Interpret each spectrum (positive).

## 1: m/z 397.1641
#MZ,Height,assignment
245.1158,100.0,
397.1626,94.8,C21H26NaO6+ (precursor)
175.0378,54.4,
246.1218,26.2,
377.2762,23.9,
395.1832,15.5,
327.0870,12.3,
360.2577,12.3,
212.1445,12.1,
125.0935,11.8,C6H14NaO+
127.0709,11.5,
111.1187,10.7,
165.0560,10.4,
191.0726,10.0,
326.1993,10.0,
395.2174,10.0,
123.0753,9.9,
294.1987,9.8,
Call: Best ion formula, uncertain: C21H26NaO6+. This scan alone may not settle the call. tR 4.2 min.

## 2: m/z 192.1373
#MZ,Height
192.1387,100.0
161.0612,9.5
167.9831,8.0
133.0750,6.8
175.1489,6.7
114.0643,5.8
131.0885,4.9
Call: Best ion formula, uncertain: C12H18NO+. This scan alone may not settle the call. tR 4.3 min.

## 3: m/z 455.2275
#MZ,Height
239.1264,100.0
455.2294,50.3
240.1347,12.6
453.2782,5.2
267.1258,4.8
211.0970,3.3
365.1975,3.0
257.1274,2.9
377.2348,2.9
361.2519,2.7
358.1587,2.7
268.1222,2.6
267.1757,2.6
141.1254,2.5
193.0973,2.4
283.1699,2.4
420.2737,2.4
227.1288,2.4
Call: Formula candidates: C24H31N4O5+ (77% of fragment height). tR 4.3 min.

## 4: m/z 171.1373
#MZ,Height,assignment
171.1372,100.0,C10H19O2+ (precursor)
125.0951,56.6,C8H13O+ loss of C2H6O
97.1010,46.8,C7H13+ loss of C3H6O2
83.0829,17.9,
111.0749,10.8,
129.1290,10.6,
107.0733,8.0,
Call: Tentatively the lipid FA 8:1 ethyl ester (C10H18O2, [M+H]+). tR 4.3 min.

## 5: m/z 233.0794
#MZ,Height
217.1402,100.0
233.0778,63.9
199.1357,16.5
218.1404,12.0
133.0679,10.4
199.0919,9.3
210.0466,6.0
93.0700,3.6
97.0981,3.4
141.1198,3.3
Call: Best ion formula, uncertain: C11H14NaO4+. This scan alone may not settle the call. Some main peaks are unassigned, so the spectrum may be mixed. tR 4.3 min.

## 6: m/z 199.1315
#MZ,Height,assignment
125.0957,100.0,C8H13O+ loss of C3H6O2
171.1356,54.2,
97.0999,41.1,C7H13+
171.0972,27.2,
107.0856,26.7,C8H11+ loss of C3H8O3
153.0888,18.8,
135.0801,14.6,C9H11O+ loss of C2H8O2
173.1211,12.7,
93.0693,10.9,C7H9+
139.1075,9.6,
129.1244,8.9,
172.1465,8.8,
173.1407,8.3,
181.1185,8.2,
172.1028,7.8,
143.1014,6.3,
158.0048,5.2,
100.0724,5.1,
Call: Composition C11H19O3+; not identified further. This scan alone may not settle the call. tR 4.3 min.

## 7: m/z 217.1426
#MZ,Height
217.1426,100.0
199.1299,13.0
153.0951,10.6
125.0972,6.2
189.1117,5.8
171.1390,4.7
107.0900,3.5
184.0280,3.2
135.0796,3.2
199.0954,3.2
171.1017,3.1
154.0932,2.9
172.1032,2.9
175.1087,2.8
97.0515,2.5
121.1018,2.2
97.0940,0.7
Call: Composition C11H21O4+; not identified further. This scan alone may not settle the call. tR 4.3 min.

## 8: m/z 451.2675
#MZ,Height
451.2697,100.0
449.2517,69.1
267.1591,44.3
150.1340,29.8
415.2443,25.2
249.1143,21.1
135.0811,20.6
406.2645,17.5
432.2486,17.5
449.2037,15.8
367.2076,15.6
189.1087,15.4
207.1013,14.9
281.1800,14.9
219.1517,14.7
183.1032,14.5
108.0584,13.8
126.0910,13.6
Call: Precursor loses 2 H2O to 415.2443. Fragments with one fitting formula: 135.0811 C9H11O+. tR 4.3 min.

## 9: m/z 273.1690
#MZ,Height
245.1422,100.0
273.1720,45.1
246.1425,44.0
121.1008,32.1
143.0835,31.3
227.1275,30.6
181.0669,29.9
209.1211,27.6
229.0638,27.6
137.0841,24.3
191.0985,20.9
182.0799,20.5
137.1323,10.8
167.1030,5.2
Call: Best ion formula, uncertain: C14H25O5+. This scan alone may not settle the call. Some main peaks are unassigned, so the spectrum may be mixed. tR 4.3 min.

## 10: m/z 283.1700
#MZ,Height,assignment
283.1672,100.0,C19H23O2+ (precursor)
107.0485,86.7,C7H7O+
189.1271,17.6,C13H17O+ loss of C6H6O
243.2337,13.0,
147.0807,7.1,C10H11O+
175.0993,5.5,
215.0901,5.4,
155.1449,5.2,
165.0919,5.2,C10H13O2+
268.1934,4.8,
108.0545,4.6,
265.2251,4.6,
123.1219,4.2,
166.1221,4.2,
177.1265,4.1,C12H17O+
240.1949,4.0,
238.0839,4.0,
266.1434,3.9,
Call: Ion C19H23O2+, likely [M+H]+ of C19H22O2; structure open. This scan alone may not settle the call. tR 4.4 min.

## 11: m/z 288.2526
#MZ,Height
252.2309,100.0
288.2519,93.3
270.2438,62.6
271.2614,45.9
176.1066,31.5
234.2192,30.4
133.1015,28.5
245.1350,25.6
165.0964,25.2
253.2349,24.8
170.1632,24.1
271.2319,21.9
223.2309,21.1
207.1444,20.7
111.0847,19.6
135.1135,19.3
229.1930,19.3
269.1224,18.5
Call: Ion C16H34NO3+, likely [M+H]+ of C16H33NO3; structure open. tR 4.4 min.

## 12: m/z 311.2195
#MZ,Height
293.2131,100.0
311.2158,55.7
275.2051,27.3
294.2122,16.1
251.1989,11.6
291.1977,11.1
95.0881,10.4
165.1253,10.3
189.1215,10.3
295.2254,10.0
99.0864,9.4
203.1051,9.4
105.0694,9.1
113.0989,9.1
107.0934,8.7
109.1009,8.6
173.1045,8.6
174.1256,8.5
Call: Precursor loses C2H4O2 to 251.1989. Fragments with one fitting formula: 109.1009 C8H13+, 105.0694 C8H9+. Formula candidates: C18H31O4+ (40% of fragment height). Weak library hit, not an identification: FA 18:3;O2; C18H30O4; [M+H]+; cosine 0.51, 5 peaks. tR 4.4 min.

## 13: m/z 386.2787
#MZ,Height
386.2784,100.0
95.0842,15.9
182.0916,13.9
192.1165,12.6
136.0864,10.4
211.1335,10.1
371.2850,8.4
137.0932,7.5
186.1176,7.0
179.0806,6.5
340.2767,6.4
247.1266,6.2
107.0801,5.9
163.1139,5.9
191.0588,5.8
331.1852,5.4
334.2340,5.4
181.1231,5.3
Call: Best ion formula, uncertain: C23H36N3O2+. This scan alone may not settle the call. tR 4.4 min.

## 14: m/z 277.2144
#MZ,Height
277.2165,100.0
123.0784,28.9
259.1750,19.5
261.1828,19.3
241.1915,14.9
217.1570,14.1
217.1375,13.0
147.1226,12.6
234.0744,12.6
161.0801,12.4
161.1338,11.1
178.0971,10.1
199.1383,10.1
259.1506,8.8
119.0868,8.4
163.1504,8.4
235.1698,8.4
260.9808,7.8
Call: Best ion formula, uncertain: C18H29O2+. This scan alone may not settle the call. tR 4.4 min.

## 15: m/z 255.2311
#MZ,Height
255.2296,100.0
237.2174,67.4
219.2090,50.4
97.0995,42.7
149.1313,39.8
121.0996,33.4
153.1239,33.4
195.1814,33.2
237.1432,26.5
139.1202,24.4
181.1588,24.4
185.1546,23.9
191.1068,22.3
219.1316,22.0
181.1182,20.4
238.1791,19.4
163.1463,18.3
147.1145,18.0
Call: Composition C16H31O2+; not identified further. Some main peaks are unassigned, so the spectrum may be mixed. tR 4.4 min.

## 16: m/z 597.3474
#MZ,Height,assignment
255.2298,100.0,C16H31O2+
256.2339,28.3,
237.2203,28.2,C16H29O+
273.2439,15.7,C16H33O3+
595.3425,14.7,
163.0585,12.7,
219.2098,9.6,C16H27+
145.0511,8.1,
595.3818,7.2,
325.1143,4.4,C12H21O10+
163.1502,4.3,
153.1261,4.0,C10H17O+
131.0830,3.7,
164.0602,3.5,
175.0911,3.2,
597.3450,2.9,C28H53O13+ (precursor)
199.1689,2.8,
326.2313,2.8,
Call: Best ion formula, uncertain: C28H53O13+. This scan alone may not settle the call. tR 4.4 min.
Candidates for C28H52O13 [M+H]+, with the chance of each: COC(=O)CCCCCCCCCCCCCCOC1OC(CO)C(OC2OC(CO)C(O)C(O)C2O)C(O)C1O 0.11; CC(CCCCCCCCCCCCCC(=O)O)OC1OC(CO)C(O)C(O)C1OC1OC(CO)C(O)C(O)C1O 0.09; COC(=O)CCCCCCCCCCCCCCOC1OC(COC2OC(CO)C(O)C(O)C2O)C(O)C(O)C1O 0.08; O=C(O)CCCCCCCCCCCCCCCOC1OC(CO)C(O)C(O)C1OC1OC(CO)C(O)C(O)C1O 0.05; CCCCCCCC(O)C(CCCCCC)C(=O)OCC1OC(OC2OC(CO)C(O)C(O)C2O)C(O)C(O)C1O 0.04; other 0.63

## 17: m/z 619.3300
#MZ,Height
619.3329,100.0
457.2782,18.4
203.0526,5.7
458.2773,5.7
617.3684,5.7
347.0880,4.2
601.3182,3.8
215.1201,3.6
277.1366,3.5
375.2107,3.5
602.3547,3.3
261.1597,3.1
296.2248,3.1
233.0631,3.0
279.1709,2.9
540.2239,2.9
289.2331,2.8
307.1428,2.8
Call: Best ion formula, uncertain: C28H52NaO13+. This ion alone may not settle the call. tR 4.4 min.

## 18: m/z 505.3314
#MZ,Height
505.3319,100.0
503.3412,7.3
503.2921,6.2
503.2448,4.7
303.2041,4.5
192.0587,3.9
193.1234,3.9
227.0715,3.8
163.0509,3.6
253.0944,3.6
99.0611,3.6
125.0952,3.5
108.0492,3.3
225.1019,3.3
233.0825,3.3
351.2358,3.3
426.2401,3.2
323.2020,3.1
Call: Best ion formula, uncertain: C24H50NaO9+. This ion alone may not settle the call. tR 4.5 min.

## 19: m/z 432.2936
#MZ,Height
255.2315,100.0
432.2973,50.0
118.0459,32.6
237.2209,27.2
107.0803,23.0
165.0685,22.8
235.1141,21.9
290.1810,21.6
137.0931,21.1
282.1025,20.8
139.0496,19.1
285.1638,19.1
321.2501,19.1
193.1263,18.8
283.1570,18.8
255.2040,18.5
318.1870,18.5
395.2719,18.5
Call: Fragments with one fitting formula: 107.0803 C3H11N2O2+. tR 4.5 min.

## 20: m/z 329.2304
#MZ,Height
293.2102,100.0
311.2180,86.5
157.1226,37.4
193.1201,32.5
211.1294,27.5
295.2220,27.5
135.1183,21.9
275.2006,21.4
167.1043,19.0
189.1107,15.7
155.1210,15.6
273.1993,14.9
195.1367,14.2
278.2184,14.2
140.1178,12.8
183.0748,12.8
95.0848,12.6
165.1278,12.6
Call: Best ion formula, uncertain: C18H33O5+. tR 4.5 min.

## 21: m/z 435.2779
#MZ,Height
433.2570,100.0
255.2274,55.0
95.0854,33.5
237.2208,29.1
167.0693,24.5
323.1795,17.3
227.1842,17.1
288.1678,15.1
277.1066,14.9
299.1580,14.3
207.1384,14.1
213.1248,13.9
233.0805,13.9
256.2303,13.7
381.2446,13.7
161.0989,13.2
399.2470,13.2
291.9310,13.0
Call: Precursor loses 3 H2O to 381.2446. Fragments with one fitting formula: 95.0854 C7H11+. tR 4.5 min.

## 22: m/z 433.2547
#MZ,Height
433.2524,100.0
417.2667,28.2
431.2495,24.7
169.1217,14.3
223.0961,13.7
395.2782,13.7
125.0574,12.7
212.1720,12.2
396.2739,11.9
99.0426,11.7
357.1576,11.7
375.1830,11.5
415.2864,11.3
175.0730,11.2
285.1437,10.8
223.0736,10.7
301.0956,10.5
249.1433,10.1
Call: Best ion formula, uncertain: C23H38NaO6+. This ion alone may not settle the call. tR 4.5 min.

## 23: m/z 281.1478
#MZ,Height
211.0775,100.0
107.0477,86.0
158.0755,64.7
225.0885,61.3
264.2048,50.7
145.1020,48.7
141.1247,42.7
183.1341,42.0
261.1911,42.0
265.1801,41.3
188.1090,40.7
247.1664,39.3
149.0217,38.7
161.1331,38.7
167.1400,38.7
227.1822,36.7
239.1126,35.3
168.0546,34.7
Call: No confident match or formula. tR 4.5 min.

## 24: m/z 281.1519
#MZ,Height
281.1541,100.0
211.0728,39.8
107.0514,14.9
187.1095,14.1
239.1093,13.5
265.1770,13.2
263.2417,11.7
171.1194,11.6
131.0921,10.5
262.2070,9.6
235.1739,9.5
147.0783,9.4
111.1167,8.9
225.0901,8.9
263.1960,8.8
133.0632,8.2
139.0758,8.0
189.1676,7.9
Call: Best ion formula, uncertain: C19H21O2+. This scan alone may not settle the call. Some main peaks are unassigned, so the spectrum may be mixed. tR 4.5 min.

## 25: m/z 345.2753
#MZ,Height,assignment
226.2158,100.0,C14H28NO+
345.2751,58.8,C18H37N2O4+ (precursor)
240.2266,17.6,
227.2209,8.2,
163.0721,8.0,C5H11N2O4+
291.1919,7.8,
139.0762,7.1,C8H11O2+
164.0853,6.1,
147.0946,6.0,
279.2288,5.9,C13H31N2O4+ loss of C5H6
123.0798,5.8,C8H11O+
239.1553,5.0,
251.1974,4.9,C11H27N2O4+ loss of C7H10
207.1359,4.9,
183.1111,4.8,C9H15N2O2+
241.2340,4.7,
343.2752,4.7,
210.1331,4.6,
Call: Tentatively CCCCCCCCCCCC(=O)NCCN(CCO)CC(=O)O or a related isomer (C18H36N2O4, [M+H]+). This scan alone may not settle the call. tR 4.5 min.
Candidates for C18H36N2O4 [M+H]+, with the chance of each: CCCCCCCCCCCC(=O)NCCN(CCO)CC(=O)O 0.62; other 0.38

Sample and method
Organism: Homo sapiens
Mass spectrometer: maXis
Preparation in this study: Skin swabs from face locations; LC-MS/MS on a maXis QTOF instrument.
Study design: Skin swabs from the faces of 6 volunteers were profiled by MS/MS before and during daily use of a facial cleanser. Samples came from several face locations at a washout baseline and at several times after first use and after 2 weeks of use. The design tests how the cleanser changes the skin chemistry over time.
Treatment: Colgate facial cleanser
Time: day 1, 24 hours after first use
Material: facial skin swab
Title: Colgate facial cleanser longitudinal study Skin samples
Tags: Facial cleanser, skin, temporal
